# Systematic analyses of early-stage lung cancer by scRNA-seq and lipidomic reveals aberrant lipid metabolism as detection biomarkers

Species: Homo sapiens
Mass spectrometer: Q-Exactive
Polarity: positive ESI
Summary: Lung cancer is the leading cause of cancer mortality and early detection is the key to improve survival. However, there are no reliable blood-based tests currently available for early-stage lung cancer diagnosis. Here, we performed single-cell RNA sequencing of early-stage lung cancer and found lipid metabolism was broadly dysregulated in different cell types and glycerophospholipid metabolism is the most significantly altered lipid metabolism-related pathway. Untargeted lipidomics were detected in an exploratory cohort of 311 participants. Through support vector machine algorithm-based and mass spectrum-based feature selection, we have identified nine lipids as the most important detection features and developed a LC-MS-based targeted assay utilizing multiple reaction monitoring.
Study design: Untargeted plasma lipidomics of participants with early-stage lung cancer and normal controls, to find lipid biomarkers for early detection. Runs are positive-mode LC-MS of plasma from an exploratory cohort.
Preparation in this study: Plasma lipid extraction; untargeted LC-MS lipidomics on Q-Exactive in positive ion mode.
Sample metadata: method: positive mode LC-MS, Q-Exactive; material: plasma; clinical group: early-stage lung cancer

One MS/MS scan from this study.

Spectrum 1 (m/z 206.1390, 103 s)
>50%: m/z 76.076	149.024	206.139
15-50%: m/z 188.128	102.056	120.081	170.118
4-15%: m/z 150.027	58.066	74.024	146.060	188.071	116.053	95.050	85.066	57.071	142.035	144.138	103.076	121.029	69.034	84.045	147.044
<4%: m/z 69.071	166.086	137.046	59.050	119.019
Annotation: Tentatively Dexpanthenol, CC(C)(CO)C(O)C(=O)NCCCO (C9H19NO4, [M+H]+). Likely class: Fatty Acyls. Confidence 0.56.
Candidates for C9H19NO4 [M+H]+, with the chance of each: Dexpanthenol, CC(C)(CO)C(O)C(=O)NCCCO: 56%; none of these: 44%
Peaks: m/z 57.071 C4H9+; m/z 58.066 C3H8N+; m/z 69.034 C4H5O+; m/z 74.024 C2H4NO2+; m/z 76.076 C3H10NO+; m/z 84.045 C4H6NO+; m/z 85.066 C5H9O+; m/z 95.050 C6H7O+; m/z 102.056 C4H8NO2+; m/z 103.076 C5H11O2+; m/z 120.081 C8H10N+ loss of CH10O4; m/z 144.138 C8H18NO+ loss of CH2O3; m/z 170.118 C9H16NO2+ loss of 2 H2O; m/z 188.128 C9H18NO3+ loss of H2O; m/z 206.139 precursor
